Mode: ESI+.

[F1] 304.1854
286.156|5,205.119|69 "C8H17N2O4+",193.058|7,187.110|34 "C11H13N3+•",159.112|69 "C7H15N2O2+",158.081|5 "C7H12NO3+",143.114|6,132.104|5
118.086|22 "C5H12NO2+",117.064|5,86.098|6,72.083|100,60.046|19,55.057|19
ID: Likely formula C13H25N3O5 ([M+H]+, ion C13H26N3O5+). This scan alone may not settle the call. Estimated probability 0.91. Retention time: 3.0 min.
Candidates for C13H25N3O5 [M+H]+, with the chance of each: Val-Ser-Val, CC(C)C(N)C(=O)NC(CO)C(=O)NC(C(=O)O)C(C)C (0.44) | other (0.56)

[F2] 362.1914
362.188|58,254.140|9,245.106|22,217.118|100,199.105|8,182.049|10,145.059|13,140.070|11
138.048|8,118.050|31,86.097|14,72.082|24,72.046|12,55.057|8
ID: By mass alone: 118.050 C4H8NO3+, 86.097 C5H12N+, 72.082 C4H10N+. Tentative formulas, best first: C15H28N3O7+ (68% of fragment height). Retention time: 3.1 min.

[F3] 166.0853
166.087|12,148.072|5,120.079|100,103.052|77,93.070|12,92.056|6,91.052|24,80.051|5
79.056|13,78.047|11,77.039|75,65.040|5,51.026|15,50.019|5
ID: Best ion formula, uncertain: C9H12NO2+. This scan alone may not settle the call. Retention time: 3.0 min.

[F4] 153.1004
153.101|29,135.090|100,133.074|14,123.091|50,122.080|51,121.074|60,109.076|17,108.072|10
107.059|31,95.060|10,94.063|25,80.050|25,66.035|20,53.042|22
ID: Precursor loses H2O to 135.090, CH2O to 123.091, CH4O to 121.074, C2H6O to 107.059. By mass alone: 109.076 C6H9N2+, 95.060 C5H7N2+, 80.050 C5H6N+. Retention time: 3.0 min.

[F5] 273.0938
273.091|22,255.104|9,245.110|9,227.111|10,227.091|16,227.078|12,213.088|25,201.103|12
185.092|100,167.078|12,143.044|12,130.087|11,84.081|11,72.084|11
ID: Unassigned. Retention time: 3.1 min.

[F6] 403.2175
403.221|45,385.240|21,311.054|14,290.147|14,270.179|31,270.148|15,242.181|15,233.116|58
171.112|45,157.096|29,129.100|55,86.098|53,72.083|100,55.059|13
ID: Composition C17H31N4O7+; not identified further. This scan alone may not settle the call. Retention time: 3.1 min.

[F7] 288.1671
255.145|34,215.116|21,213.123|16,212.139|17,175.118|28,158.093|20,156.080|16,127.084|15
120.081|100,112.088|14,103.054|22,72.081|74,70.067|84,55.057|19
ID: By mass alone: 120.081 C8H10N+, 103.054 C8H7+, 72.081 C4H10N+. Possible markers: 120.081 (phenylalanine immonium). Retention time: 3.2 min.

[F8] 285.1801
267.146|6,239.184|12,192.069|11,172.094|13,128.111|26,126.092|100 "C7H12NO+",126.053|7,110.060|12 "C6H8NO+"
98.060|14 "C5H8NO+",86.097|12 "C5H12N+",84.082|34 "C5H10N+",82.066|12 "C5H8N+",71.053|12,70.066|11 "C4H8N+"
ID: Likely formula C14H24N2O4 ([M+H]+, ion C14H25N2O4+). Estimated probability 0.89. Retention time: 3.2 min.

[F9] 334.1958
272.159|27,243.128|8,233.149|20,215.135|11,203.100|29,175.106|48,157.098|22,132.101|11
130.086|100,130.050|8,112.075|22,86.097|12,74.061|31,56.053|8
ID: By mass alone: 130.050 C5H8NO3+, 86.097 C5H12N+, 74.061 C3H8NO+. Retention time: 3.2 min.

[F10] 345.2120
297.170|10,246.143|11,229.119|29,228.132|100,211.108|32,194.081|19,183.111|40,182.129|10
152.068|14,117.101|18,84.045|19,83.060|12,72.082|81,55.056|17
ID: By mass alone: 117.101 C5H13N2O+, 84.045 C4H6NO+, 83.060 C4H7N2+. Possible markers: 84.045 (glutamate or glutamine fragment). Retention time: 3.0 min.

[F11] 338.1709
320.173|7,320.141|7,235.112|13 "C15H13N3+•",221.128|25 "C12H17N2O2+",191.105|13 "C10H13N3O+•",186.093|6 "C12H12NO+",176.108|42 "C11H14NO+",176.088|14
173.129|9 "C8H17N2O2+",136.078|12,120.082|100 "C8H10N+",119.082|8 "C4H11N2O2+",103.055|20 "C8H7+",74.061|6 "C3H8NO+"
ID: [M+H]+ of C16H23N3O5; a weak lead is Phe-Thr-Ala, CC(NC(=O)C(NC(=O)C(N)Cc1ccccc1)C(C)O)C(=O)O or something close to it. This scan alone may not settle the call. Estimated probability 0.51. Retention time: 3.1 min.
Candidates for C16H23N3O5 [M+H]+, with the chance of each: Phe-Thr-Ala, CC(NC(=O)C(NC(=O)C(N)Cc1ccccc1)C(C)O)C(=O)O (0.29) | other (0.71)

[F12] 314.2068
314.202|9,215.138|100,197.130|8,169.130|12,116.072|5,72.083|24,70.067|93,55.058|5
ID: Best ion formula, uncertain: C15H28N3O4+. Another ion of the same compound would help confirm this. Some main peaks are unassigned, so the spectrum may be mixed. Retention time: 3.0 min.

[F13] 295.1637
295.167|13 "precursor",249.155|18,182.080|46,165.054|25,159.018|7,150.076|51 "C5H12NO4+",147.041|11 "C4H7N2O4+",136.076|53 "C8H10NO+"
123.065|9 "C4H11O4+",123.044|12 "C7H7O2+",120.081|6 "C8H10N+",119.047|14,91.054|14 "C7H7+",86.097|100 "C5H12N+"
ID: [M+H]+ of C15H22N2O4; a weak lead is H-Leu-Tyr-OH, CC(C)CC(N)C(=O)NC(Cc1ccc(O)cc1)C(=O)O or something close to it. Estimated probability 0.54. Retention time: 3.0 min.
Candidates for C15H22N2O4 [M+H]+, with the chance of each: H-Leu-Tyr-OH, CC(C)CC(N)C(=O)NC(Cc1ccc(O)cc1)C(=O)O (0.54) | Ile-Tyr, CCC(C)C(N)C(=O)NC(Cc1ccc(O)cc1)C(=O)O (0.09) | other (0.37)

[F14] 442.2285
425.194|22,296.167|23,218.112|65,201.086|34,200.104|19 "C8H14N3O3+",197.126|47 "C5H17N4O4+",195.080|13 "C14H11O+",184.056|13 "C3H10N3O6+"
147.076|100 "C5H11N2O3+",130.050|58 "C5H8NO3+",110.074|11,101.067|14,86.097|15 "C5H12N+",84.046|42
ID: Best ion formula, uncertain: C19H32N5O7+. Estimated probability 0.62. Retention time: 3.2 min.
Candidates for C19H31N5O7 [M+H]+, with the chance of each: CCC(C)C(NC(=O)C1CCC(=O)N1)C(=O)NC(C)C(=O)NC(CCC(N)=O)C(=O)O (in silico) (0.09) | CC(C)CC(NC(=O)C1CCC(=O)N1)C(=O)NC(C)C(=O)NC(CCC(N)=O)C(=O)O (in silico) (0.04) | other (0.87)

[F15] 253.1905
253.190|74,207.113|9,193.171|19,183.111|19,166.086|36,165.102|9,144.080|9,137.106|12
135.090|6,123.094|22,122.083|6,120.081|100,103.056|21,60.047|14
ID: Precursor loses C2H4O2 to 193.171. By mass alone: 120.081 C8H10N+. Possible markers: 120.081 (phenylalanine immonium). Tentative formulas, best first: C14H25N2O2+ (46% of fragment height). Retention time: 3.1 min.

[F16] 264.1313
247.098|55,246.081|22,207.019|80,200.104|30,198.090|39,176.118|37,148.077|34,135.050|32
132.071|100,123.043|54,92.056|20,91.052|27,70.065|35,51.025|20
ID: By mass alone: 70.065 C4H8N+. Possible markers: 70.065 (proline immonium). Retention time: 3.1 min.

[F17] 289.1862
271.116|49,245.088|32,243.121|62 "C10H17N3O4+•",243.081|30,230.141|95 "C11H20NO4+",175.119|87 "C6H15N4O2+",172.089|40,158.090|44
130.066|27 "C9H8N+",120.083|27,116.072|48 "C5H10NO2+",112.089|26,72.082|40 "C4H10N+",70.066|100
ID: Best ion formula, uncertain: C12H25N4O4+. This scan alone may not settle the call. Estimated probability 0.82. Retention time: 3.1 min.

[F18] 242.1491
225.123|40 "C11H17N2O3+",224.128|6,197.128|100 "C10H17N2O2+",169.134|12 "C9H17N2O+",152.106|7,141.100|14,141.065|11 "C6H9N2O2+",129.068|16
96.047|4,86.097|93 "C5H12N+",84.081|3,84.046|90,68.054|3,56.051|4
ID: [M+H]+ of C11H19N3O3; a weak lead is CC(C)CC1NC(=O)C(CCC(N)=O)NC1=O or something close to it. Estimated probability 0.62. Retention time: 3.1 min.
Candidates for C11H19N3O3 [M+H]+, with the chance of each: CC(C)CC1NC(=O)C(CCC(N)=O)NC1=O (0.62) | 3-(5-butan-2-yl-3,6-dioxopiperazin-2-yl)propanamide, CCC(C)C1NC(=O)C(CCC(N)=O)NC1=O (in silico) (0.03) | other (0.35)

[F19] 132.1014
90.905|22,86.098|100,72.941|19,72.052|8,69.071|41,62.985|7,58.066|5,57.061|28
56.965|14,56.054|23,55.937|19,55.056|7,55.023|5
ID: Composition C6H14NO2+; not identified further. Retention time: 3.1 min.

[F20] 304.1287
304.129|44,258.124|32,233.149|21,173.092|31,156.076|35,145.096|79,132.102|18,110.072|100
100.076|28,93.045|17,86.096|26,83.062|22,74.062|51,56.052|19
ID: Precursor loses CH2O2 to 258.124. By mass alone: 100.076 C5H10NO+, 86.096 C5H12N+. Possible markers: 86.096 (leucine or isoleucine immonium). Retention time: 3.1 min.

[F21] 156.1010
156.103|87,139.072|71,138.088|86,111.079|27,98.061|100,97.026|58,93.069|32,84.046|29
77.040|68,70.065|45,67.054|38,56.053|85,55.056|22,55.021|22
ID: Likely formula C8H13NO2 ([M+H]+, ion C8H14NO2+). Retention time: 3.1 min.

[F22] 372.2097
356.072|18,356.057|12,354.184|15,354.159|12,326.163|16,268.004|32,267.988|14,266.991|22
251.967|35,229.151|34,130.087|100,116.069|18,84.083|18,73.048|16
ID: Best ion formula, uncertain: C17H30N3O6+. This scan alone may not settle the call. Retention time: 3.1 min.

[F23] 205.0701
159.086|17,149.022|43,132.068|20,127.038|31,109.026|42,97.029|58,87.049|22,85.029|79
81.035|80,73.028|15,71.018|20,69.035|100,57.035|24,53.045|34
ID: Best ion formula, uncertain: C8H13O6+. The call may need more than this one scan. Retention time: 3.1 min.

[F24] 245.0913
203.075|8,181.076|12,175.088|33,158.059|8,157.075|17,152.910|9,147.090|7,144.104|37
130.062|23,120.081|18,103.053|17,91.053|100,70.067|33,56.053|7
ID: Best ion formula, uncertain: C13H13N2O3+. This scan alone may not settle the call. Retention time: 3.1 min.

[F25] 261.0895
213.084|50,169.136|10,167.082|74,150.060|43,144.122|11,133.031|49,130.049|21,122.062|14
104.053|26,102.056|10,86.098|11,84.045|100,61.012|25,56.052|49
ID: Composition C10H17N2O4S+; not identified further. This scan alone may not settle the call. Retention time: 3.0 min.

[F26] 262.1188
262.120|11 "precursor",245.092|49 "C13H13N2O3+",203.081|74 "C11H11N2O2+",175.085|67,158.057|21 "C5H8N3O3+",157.074|35,156.072|8,147.092|14 "C9H11N2+"
130.064|75 "C9H8N+",120.081|15 "C8H10N+",108.052|7,103.054|11 "C8H7+",91.055|100 "C7H7+",70.067|11
ID: Likely formula C13H15N3O3 ([M+H]+, ion C13H16N3O3+). Estimated probability 0.83. Retention time: 3.1 min.
Candidates for C13H15N3O3 [M+H]+, with the chance of each: 2-[(2S,5S)-5-benzyl-3,6-dioxopiperazin-2-yl]acetamide, NC(=O)CC1NC(=O)C(Cc2ccccc2)NC1=O (in silico) (0.21) | other (0.79)

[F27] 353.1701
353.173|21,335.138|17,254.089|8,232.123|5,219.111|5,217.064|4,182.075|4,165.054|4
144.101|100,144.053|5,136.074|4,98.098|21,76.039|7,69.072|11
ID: Best ion formula, uncertain: C17H25N2O6+. Retention time: 3.0 min.

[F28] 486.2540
486.247|30,371.197|100 "C19H25N5O3+•",371.173|16,258.106|14 "C5H16N5O7+",245.114|17 "C10H17N2O5+",242.150|51 "C11H20N3O3+",241.087|17 "C15H13O3+",230.111|22
227.102|68 "C10H15N2O4+",225.126|20 "C14H15N3+•",195.080|11,131.117|12,86.097|30 "C5H12N+",84.046|8 "C4H6NO+"
ID: Likely formula C21H35N5O8 ([M+H]+, ion C21H36N5O8+). This scan alone may not settle the call. Estimated probability 0.88. Retention time: 3.1 min.

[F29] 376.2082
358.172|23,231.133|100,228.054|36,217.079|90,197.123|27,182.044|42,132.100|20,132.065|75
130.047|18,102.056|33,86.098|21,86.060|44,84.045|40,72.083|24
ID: By mass alone: 132.065 C5H10NO3+, 86.060 C4H8NO+, 84.045 C4H6NO+. Possible markers: 84.045 (glutamate or glutamine fragment). Retention time: 3.1 min.

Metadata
Source given for the study: vinegar
Acquired on: Agilent 5977B,  TripleTOF5600
Material: commercial vinegar
Data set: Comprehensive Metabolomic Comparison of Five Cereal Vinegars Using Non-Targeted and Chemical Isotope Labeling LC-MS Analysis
